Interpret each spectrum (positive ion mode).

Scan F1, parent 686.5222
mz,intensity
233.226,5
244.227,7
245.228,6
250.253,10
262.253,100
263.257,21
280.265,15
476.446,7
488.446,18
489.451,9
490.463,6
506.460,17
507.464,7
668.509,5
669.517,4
Tentatively the lipid HexCer 32:2;O3 (C38H71NO9, [M+H]+). Confidence 0.62. RT 567 s.
Annotated peaks: 668.509 C38H70NO8+ (H2O lost); 506.460 C32H60NO3+ (C6H12O6 lost); 490.463 C32H60NO2+ (C6H12O7 lost); 488.446 C32H58NO2+ (C6H14O7 lost); 476.446 C31H58NO2+; 280.265 C18H34NO+; 262.253 C18H32N+; 250.253 C17H32N+; 244.227 C14H30NO2+; 233.226 C17H29+

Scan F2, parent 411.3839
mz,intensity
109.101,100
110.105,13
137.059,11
Composition C26H51O3+; not identified further. Likely class: Fatty Acyls. A better scan would help confirm this. Confidence 0.98. RT 587 s.
Annotated peaks: 109.101 C8H13+

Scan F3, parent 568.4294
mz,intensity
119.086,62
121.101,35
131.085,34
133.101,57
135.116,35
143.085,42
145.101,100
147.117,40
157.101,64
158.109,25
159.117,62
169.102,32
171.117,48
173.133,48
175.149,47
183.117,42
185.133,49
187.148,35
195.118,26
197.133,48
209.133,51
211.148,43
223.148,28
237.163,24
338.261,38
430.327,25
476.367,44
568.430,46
By mass alone: 173.133 C13H17+, 171.117 C13H15+, 169.102 C13H13+, 159.117 C12H15+, 157.101 C12H13+, 147.117 C11H15+, 145.101 C11H13+, 143.085 C11H11+, 135.116 C10H15+, 133.101 C10H13+, 131.085 C10H11+, 121.101 C9H13+, 119.086 C9H11+. Candidate ion formulas, none certain: C36H59NO2P+ (100% of fragment height). RT 582 s.

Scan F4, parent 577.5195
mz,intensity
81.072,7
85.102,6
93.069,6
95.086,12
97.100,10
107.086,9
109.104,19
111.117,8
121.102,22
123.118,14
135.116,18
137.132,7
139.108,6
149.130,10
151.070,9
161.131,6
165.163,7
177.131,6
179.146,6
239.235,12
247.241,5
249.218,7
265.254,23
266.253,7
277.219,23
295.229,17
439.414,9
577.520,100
Composition C37H69O4+; not identified further. RT 590 s.

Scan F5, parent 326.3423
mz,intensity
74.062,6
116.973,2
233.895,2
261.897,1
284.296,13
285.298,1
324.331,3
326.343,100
Composition C21H44NO+; not identified further. A better scan would help confirm this. RT 590 s.

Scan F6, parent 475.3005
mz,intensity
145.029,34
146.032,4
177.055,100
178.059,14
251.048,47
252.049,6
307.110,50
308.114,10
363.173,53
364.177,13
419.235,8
Ion formula probably C28H44O4P+. RT 501 s.

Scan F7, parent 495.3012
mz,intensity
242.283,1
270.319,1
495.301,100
Ion formula probably C33H39N2O2+. A better scan would help confirm this. RT 589 s.

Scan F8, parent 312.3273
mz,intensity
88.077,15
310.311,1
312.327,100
Composition C20H42NO+; not identified further. A better scan would help confirm this. RT 565 s.

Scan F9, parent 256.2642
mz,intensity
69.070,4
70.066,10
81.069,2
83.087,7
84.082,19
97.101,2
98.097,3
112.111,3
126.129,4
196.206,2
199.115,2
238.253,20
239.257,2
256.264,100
Composition C16H34NO+; not identified further. A better scan would help confirm this. RT 552 s.

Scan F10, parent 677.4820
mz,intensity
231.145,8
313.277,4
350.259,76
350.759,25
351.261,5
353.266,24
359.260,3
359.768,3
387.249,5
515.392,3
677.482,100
Ion C34H70NaO11+, likely [M+Na]+ of C34H70O11; structure open. Another ion of the same compound would help confirm this. Confidence 0.73. RT 508 s.
Annotated peaks: 677.482 C34H70NaO11+ (precursor); 515.392 C27H56NaO7+ (C7H14O4 lost); 359.260 C23H35O3+; 353.266 C19H38NaO4+

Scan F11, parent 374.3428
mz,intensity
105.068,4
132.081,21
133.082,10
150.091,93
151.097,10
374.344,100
Ion formula probably C25H44NO+. Another ion of the same compound would help confirm this. Confidence 0.60. RT 598 s.
Annotated peaks: 374.344 C25H44NO+ (precursor); 150.091 C9H12NO+; 132.081 C9H10N+

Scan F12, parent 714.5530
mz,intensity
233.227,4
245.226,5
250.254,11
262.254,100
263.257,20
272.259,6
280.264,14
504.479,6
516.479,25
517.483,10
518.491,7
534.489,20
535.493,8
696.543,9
Tentatively the lipid HexCer 34:2;O3 (C40H75NO9, [M+H]+). Confidence 0.53. RT 599 s.
Annotated peaks: 696.543 C40H74NO8+ (H2O lost); 534.489 C34H64NO3+ (C6H12O6 lost); 518.491 C34H64NO2+ (C6H12O7 lost); 516.479 C34H62NO2+ (C6H14O7 lost); 504.479 C33H62NO2+; 280.264 C18H34NO+; 272.259 C16H34NO2+; 262.254 C18H32N+; 250.254 C17H32N+; 245.226 C18H29+; 233.227 C17H29+

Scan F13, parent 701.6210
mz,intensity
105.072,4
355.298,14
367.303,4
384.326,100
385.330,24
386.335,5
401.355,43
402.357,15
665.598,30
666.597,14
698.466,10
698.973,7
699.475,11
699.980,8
Ion formula probably C44H81N2O4+. Likely class: Fatty Acyls. Confidence 0.67. RT 578 s.
Possible structures for C44H80N2O4 [M+H]+ (probability): CCCCCCC(O)CCCCCCCCCCC(=O)NCc1cccc(CNC(=O)CCCCCCCCCCC(O)CCCCCC)c1 (28%); CCCCCCC(O)CCCCCCCCCCC(=O)NCc1ccc(CNC(=O)CCCCCCCCCCC(O)CCCCCC)cc1 (17%); CCCCCCCC(O)CCCCCCCCCC(=O)NCc1cccc(CNC(=O)CCCCCCCCCC(O)CCCCCCC)c1 (3%); other (52%)
Annotated peaks: 665.598 C44H77N2O2+ (2 H2O lost); 401.355 C26H45N2O+; 384.326 C26H42NO+

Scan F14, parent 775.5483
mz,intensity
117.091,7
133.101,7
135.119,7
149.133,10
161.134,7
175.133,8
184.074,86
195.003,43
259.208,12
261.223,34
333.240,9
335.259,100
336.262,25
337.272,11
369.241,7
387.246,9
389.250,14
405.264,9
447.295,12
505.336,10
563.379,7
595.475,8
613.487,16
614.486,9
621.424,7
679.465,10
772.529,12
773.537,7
By mass alone: 149.133 C11H17+, 133.101 C10H13+. RT 610 s.

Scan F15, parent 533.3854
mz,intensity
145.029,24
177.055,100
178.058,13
[M+H]+ of C32H52O6; probably COc1cc(C=CC(=O)OCCCCCCCCCCCCCCCCCCCCCC(=O)O)ccc1O or a near isomer. Likely class: Cinnamic acids and derivatives. Confidence 0.71. RT 584 s.
Possible structures for C32H52O6 [M+H]+ (probability): COc1cc(C=CC(=O)OCCCCCCCCCCCCCCCCCCCCCC(=O)O)ccc1O (71%); other (29%)
Annotated peaks: 177.055 C10H9O3+; 145.029 C9H5O2+

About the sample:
Source given for the study: food metagenome
Instrument: maXis
Sample metadata: material: golden quinoa pilaf
Dataset: GFOP - subsets - Qemistree
